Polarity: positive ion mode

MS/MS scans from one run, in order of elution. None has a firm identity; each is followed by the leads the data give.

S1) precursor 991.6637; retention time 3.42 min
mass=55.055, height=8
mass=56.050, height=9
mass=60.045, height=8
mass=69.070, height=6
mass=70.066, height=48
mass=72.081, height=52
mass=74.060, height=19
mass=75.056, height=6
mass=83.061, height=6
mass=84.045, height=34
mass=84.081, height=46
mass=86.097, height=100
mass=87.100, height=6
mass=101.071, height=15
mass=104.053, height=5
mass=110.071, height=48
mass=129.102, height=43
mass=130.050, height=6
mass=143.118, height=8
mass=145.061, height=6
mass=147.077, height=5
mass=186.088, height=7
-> Fragments with one fitting formula: 147.077 C5H11N2O3+, 145.061 C5H9N2O3+, 143.118 C7H15N2O+, 130.050 C5H8NO3+, 129.102 C6H13N2O+, 110.071 C5H8N3+, 101.071 C4H9N2O+, 86.097 C5H12N+, 84.081 C5H10N+, 84.045 C4H6NO+, 83.061 C4H7N2+, 75.056 C2H7N2O+, 74.060 C3H8NO+, 72.081 C4H10N+, 70.066 C4H8N+, 69.070 C5H9+, 60.045 C2H6NO+, 56.050 C3H6N+, 55.055 C4H7+. Commonly read as 110.071 (histidine immonium), 86.097 (leucine or isoleucine immonium), 84.081 (lysine or pipecolate immonium), though other structures fit.

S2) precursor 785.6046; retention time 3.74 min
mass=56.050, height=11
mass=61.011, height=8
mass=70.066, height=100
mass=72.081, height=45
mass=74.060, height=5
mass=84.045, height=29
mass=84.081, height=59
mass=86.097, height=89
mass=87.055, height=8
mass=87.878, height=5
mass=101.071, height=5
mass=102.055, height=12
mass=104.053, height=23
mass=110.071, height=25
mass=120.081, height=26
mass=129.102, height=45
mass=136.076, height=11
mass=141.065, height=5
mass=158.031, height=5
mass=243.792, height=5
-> Fragments with one fitting formula: 136.076 C8H10NO+, 129.102 C6H13N2O+, 120.081 C8H10N+, 110.071 C5H8N3+, 102.055 C4H8NO2+, 101.071 C4H9N2O+, 87.055 C3H7N2O+, 86.097 C5H12N+, 84.081 C5H10N+, 84.045 C4H6NO+, 72.081 C4H10N+, 70.066 C4H8N+, 56.050 C3H6N+. Commonly read as 120.081 (phenylalanine immonium), 110.071 (histidine immonium), 86.097 (leucine or isoleucine immonium), though other structures fit.

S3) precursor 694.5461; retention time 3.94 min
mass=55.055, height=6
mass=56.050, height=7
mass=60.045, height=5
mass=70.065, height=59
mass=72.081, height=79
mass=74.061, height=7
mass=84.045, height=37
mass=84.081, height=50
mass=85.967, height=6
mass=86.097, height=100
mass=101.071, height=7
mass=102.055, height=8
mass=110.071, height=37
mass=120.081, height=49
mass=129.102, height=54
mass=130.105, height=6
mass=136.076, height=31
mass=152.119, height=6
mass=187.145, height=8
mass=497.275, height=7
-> Fragments with one fitting formula: 136.076 C8H10NO+, 129.102 C6H13N2O+, 120.081 C8H10N+, 110.071 C5H8N3+, 102.055 C4H8NO2+, 101.071 C4H9N2O+, 86.097 C5H12N+, 84.081 C5H10N+, 84.045 C4H6NO+, 74.061 C3H8NO+, 72.081 C4H10N+, 70.065 C4H8N+, 60.045 C2H6NO+, 56.050 C3H6N+, 55.055 C4H7+. Commonly read as 136.076 (tyrosine immonium), 120.081 (phenylalanine immonium), 110.071 (histidine immonium), though other structures fit.

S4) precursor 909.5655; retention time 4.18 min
mass=56.050, height=5 C3H6N+
mass=70.066, height=100 C4H8N+
mass=72.081, height=55 C4H10N+
mass=74.060, height=6 C3H8NO+
mass=84.045, height=36 C4H6NO+
mass=84.081, height=40 C5H10N+
mass=86.097, height=99 C5H12N+
mass=87.056, height=13 C3H7N2O+
mass=87.100, height=4
mass=101.071, height=13 C4H9N2O+
mass=102.055, height=19 C4H8NO2+
mass=110.071, height=20
mass=120.081, height=18 C8H10N+
mass=129.102, height=28 C6H13N2O+
mass=136.076, height=25 C8H10NO+
mass=199.108, height=4 C9H15N2O3+
-> A weak lead: CAR 16:2;O3, C23H41NO7, [2M+Na]+. Another ion of the same compound would help confirm this.

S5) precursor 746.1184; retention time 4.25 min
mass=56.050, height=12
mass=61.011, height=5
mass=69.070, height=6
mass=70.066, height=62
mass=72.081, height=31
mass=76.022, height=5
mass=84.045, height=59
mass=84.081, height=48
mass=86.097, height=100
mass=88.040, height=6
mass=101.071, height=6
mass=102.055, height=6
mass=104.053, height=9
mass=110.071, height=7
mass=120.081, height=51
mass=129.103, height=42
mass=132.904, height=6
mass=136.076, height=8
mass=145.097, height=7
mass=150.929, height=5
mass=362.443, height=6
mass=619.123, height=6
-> Fragments with one fitting formula: 145.097 C6H13N2O2+, 136.076 C8H10NO+, 129.103 C6H13N2O+, 120.081 C8H10N+, 110.071 C5H8N3+, 102.055 C4H8NO2+, 101.071 C4H9N2O+, 88.040 C3H6NO2+, 86.097 C5H12N+, 84.081 C5H10N+, 84.045 C4H6NO+, 72.081 C4H10N+, 70.066 C4H8N+, 69.070 C5H9+, 56.050 C3H6N+. Commonly read as 120.081 (phenylalanine immonium), 86.097 (leucine or isoleucine immonium), 84.081 (lysine or pipecolate immonium), though other structures fit.

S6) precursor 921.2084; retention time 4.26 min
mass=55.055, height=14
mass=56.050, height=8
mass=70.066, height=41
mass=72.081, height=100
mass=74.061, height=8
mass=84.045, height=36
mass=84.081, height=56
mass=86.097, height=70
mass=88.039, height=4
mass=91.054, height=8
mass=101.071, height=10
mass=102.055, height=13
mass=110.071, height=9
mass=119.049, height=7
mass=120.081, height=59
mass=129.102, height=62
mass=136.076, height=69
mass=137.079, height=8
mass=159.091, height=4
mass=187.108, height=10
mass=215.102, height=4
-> Fragments with one fitting formula: 136.076 C8H10NO+, 129.102 C6H13N2O+, 120.081 C8H10N+, 110.071 C5H8N3+, 102.055 C4H8NO2+, 101.071 C4H9N2O+, 91.054 C7H7+, 86.097 C5H12N+, 84.081 C5H10N+, 84.045 C4H6NO+, 74.061 C3H8NO+, 72.081 C4H10N+, 70.066 C4H8N+, 56.050 C3H6N+, 55.055 C4H7+. Commonly read as 136.076 (tyrosine immonium), 120.081 (phenylalanine immonium), 86.097 (leucine or isoleucine immonium), though other structures fit.

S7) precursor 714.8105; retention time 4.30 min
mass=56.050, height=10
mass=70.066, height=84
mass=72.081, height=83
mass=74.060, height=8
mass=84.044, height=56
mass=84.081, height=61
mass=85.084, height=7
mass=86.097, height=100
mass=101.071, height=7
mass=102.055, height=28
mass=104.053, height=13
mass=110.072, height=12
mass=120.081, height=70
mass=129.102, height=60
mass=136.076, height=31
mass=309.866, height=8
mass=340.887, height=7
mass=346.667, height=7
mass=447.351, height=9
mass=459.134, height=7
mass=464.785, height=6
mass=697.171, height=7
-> Fragments with one fitting formula: 136.076 C8H10NO+, 129.102 C6H13N2O+, 120.081 C8H10N+, 110.072 C5H8N3+, 102.055 C4H8NO2+, 101.071 C4H9N2O+, 86.097 C5H12N+, 84.081 C5H10N+, 84.044 C4H6NO+, 74.060 C3H8NO+, 72.081 C4H10N+, 70.066 C4H8N+, 56.050 C3H6N+. Commonly read as 136.076 (tyrosine immonium), 120.081 (phenylalanine immonium), 86.097 (leucine or isoleucine immonium), though other structures fit.

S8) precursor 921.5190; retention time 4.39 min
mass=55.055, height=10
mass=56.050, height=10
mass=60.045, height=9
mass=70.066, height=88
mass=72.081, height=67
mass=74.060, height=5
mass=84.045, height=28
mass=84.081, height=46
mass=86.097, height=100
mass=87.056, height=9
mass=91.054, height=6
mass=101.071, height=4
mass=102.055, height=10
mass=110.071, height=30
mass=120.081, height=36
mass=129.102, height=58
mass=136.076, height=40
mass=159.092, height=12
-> Fragments with one fitting formula: 159.092 C10H11N2+, 136.076 C8H10NO+, 129.102 C6H13N2O+, 120.081 C8H10N+, 110.071 C5H8N3+, 102.055 C4H8NO2+, 91.054 C7H7+, 87.056 C3H7N2O+, 86.097 C5H12N+, 84.081 C5H10N+, 84.045 C4H6NO+, 72.081 C4H10N+, 70.066 C4H8N+, 60.045 C2H6NO+, 56.050 C3H6N+, 55.055 C4H7+. Commonly read as 136.076 (tyrosine immonium), 120.081 (phenylalanine immonium), 110.071 (histidine immonium), though other structures fit.

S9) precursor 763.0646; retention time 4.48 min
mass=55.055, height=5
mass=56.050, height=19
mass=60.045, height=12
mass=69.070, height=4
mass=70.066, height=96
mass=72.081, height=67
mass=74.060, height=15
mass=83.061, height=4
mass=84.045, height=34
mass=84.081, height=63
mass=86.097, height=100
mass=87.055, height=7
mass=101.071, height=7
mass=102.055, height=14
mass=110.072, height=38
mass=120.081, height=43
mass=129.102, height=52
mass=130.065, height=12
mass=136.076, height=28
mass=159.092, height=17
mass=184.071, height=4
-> Fragments with one fitting formula: 159.092 C10H11N2+, 136.076 C8H10NO+, 130.065 C9H8N+, 129.102 C6H13N2O+, 120.081 C8H10N+, 110.072 C5H8N3+, 102.055 C4H8NO2+, 101.071 C4H9N2O+, 87.055 C3H7N2O+, 86.097 C5H12N+, 84.081 C5H10N+, 84.045 C4H6NO+, 74.060 C3H8NO+, 72.081 C4H10N+, 70.066 C4H8N+, 60.045 C2H6NO+, 56.050 C3H6N+, 55.055 C4H7+. Commonly read as 159.092 (tryptophan immonium), 136.076 (tyrosine immonium), 120.081 (phenylalanine immonium), though other structures fit.

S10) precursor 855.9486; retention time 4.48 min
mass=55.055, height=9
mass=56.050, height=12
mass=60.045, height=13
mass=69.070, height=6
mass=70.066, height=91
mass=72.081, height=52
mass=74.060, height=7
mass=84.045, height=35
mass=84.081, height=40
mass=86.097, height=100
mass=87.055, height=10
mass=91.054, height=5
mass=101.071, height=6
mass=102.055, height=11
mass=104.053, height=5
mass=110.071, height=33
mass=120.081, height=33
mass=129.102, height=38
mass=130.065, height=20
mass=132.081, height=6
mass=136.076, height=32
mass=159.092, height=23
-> Fragments with one fitting formula: 159.092 C10H11N2+, 136.076 C8H10NO+, 132.081 C9H10N+, 130.065 C9H8N+, 129.102 C6H13N2O+, 120.081 C8H10N+, 110.071 C5H8N3+, 102.055 C4H8NO2+, 101.071 C4H9N2O+, 91.054 C7H7+, 87.055 C3H7N2O+, 86.097 C5H12N+, 84.081 C5H10N+, 84.045 C4H6NO+, 74.060 C3H8NO+, 72.081 C4H10N+, 70.066 C4H8N+, 69.070 C5H9+, 60.045 C2H6NO+, 56.050 C3H6N+, 55.055 C4H7+. Commonly read as 159.092 (tryptophan immonium), 136.076 (tyrosine immonium), 130.065 (indole methylene), though other structures fit.

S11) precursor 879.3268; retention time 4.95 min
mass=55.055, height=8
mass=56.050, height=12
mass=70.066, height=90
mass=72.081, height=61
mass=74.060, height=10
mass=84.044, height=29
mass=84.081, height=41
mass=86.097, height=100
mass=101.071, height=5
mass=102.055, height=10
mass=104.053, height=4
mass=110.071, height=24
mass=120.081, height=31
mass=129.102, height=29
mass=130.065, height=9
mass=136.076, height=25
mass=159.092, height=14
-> Fragments with one fitting formula: 159.092 C10H11N2+, 136.076 C8H10NO+, 130.065 C9H8N+, 129.102 C6H13N2O+, 120.081 C8H10N+, 110.071 C5H8N3+, 102.055 C4H8NO2+, 101.071 C4H9N2O+, 86.097 C5H12N+, 84.081 C5H10N+, 84.044 C4H6NO+, 74.060 C3H8NO+, 72.081 C4H10N+, 70.066 C4H8N+, 56.050 C3H6N+. Commonly read as 136.076 (tyrosine immonium), 120.081 (phenylalanine immonium), 110.071 (histidine immonium), though other structures fit.

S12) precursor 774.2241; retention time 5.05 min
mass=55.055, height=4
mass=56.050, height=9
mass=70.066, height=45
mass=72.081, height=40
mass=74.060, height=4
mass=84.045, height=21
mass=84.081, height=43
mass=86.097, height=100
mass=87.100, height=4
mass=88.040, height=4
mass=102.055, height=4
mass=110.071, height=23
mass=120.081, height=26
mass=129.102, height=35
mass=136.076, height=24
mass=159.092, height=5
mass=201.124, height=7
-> Fragments with one fitting formula: 136.076 C8H10NO+, 129.102 C6H13N2O+, 120.081 C8H10N+, 110.071 C5H8N3+, 86.097 C5H12N+, 84.081 C5H10N+, 84.045 C4H6NO+, 72.081 C4H10N+, 70.066 C4H8N+, 56.050 C3H6N+. Commonly read as 136.076 (tyrosine immonium), 120.081 (phenylalanine immonium), 110.071 (histidine immonium), though other structures fit.

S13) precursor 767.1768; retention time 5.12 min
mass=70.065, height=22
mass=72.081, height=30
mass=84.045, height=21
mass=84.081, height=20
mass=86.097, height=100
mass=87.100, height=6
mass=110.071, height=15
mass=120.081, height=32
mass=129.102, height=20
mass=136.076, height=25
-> Fragments with one fitting formula: 136.076 C8H10NO+, 129.102 C6H13N2O+, 120.081 C8H10N+, 110.071 C5H8N3+, 86.097 C5H12N+, 84.081 C5H10N+, 84.045 C4H6NO+, 72.081 C4H10N+, 70.065 C4H8N+. Commonly read as 136.076 (tyrosine immonium), 120.081 (phenylalanine immonium), 110.071 (histidine immonium), though other structures fit.

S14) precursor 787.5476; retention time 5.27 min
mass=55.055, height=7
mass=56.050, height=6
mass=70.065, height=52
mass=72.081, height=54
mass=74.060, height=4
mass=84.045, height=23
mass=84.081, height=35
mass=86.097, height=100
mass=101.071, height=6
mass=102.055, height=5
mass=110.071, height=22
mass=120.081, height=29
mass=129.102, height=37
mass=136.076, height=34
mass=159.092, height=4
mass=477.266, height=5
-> Fragments with one fitting formula: 136.076 C8H10NO+, 129.102 C6H13N2O+, 120.081 C8H10N+, 110.071 C5H8N3+, 102.055 C4H8NO2+, 101.071 C4H9N2O+, 86.097 C5H12N+, 84.081 C5H10N+, 84.045 C4H6NO+, 72.081 C4H10N+, 70.065 C4H8N+, 56.050 C3H6N+, 55.055 C4H7+. Commonly read as 136.076 (tyrosine immonium), 120.081 (phenylalanine immonium), 110.071 (histidine immonium), though other structures fit.

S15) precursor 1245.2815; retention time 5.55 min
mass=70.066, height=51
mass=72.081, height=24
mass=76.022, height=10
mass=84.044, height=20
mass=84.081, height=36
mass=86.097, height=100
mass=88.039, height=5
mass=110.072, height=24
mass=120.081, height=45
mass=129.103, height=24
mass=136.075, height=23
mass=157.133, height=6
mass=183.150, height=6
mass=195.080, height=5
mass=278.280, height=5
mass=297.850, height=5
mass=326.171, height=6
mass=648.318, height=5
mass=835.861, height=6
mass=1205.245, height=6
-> Fragments with one fitting formula: 129.103 C6H13N2O+, 120.081 C8H10N+, 110.072 C5H8N3+, 86.097 C5H12N+, 84.081 C5H10N+, 84.044 C4H6NO+, 72.081 C4H10N+, 70.066 C4H8N+. Commonly read as 120.081 (phenylalanine immonium), 110.072 (histidine immonium), 86.097 (leucine or isoleucine immonium), though other structures fit.

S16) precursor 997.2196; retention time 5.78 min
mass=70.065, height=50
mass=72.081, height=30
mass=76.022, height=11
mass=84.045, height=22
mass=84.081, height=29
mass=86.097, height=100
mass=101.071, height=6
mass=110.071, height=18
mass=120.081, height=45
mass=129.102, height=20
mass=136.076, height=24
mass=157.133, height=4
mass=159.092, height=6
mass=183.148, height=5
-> Fragments with one fitting formula: 159.092 C10H11N2+, 136.076 C8H10NO+, 129.102 C6H13N2O+, 120.081 C8H10N+, 110.071 C5H8N3+, 101.071 C4H9N2O+, 86.097 C5H12N+, 84.081 C5H10N+, 84.045 C4H6NO+, 72.081 C4H10N+, 70.065 C4H8N+. Commonly read as 136.076 (tyrosine immonium), 120.081 (phenylalanine immonium), 110.071 (histidine immonium), though other structures fit.

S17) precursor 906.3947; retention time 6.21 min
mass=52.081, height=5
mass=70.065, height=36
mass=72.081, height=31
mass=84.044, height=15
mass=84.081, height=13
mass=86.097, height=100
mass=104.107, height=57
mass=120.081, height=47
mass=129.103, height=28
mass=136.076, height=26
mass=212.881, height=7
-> Fragments with one fitting formula: 136.076 C8H10NO+, 129.103 C6H13N2O+, 120.081 C8H10N+, 104.107 C5H14NO+, 86.097 C5H12N+, 84.081 C5H10N+, 84.044 C4H6NO+, 72.081 C4H10N+, 70.065 C4H8N+. Commonly read as 136.076 (tyrosine immonium), 120.081 (phenylalanine immonium), 104.107 (choline), though other structures fit.

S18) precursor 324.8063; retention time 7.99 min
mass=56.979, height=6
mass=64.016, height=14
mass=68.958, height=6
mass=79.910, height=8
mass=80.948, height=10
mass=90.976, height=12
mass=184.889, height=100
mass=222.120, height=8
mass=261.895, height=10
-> Likely inorganic or metal-containing ion.
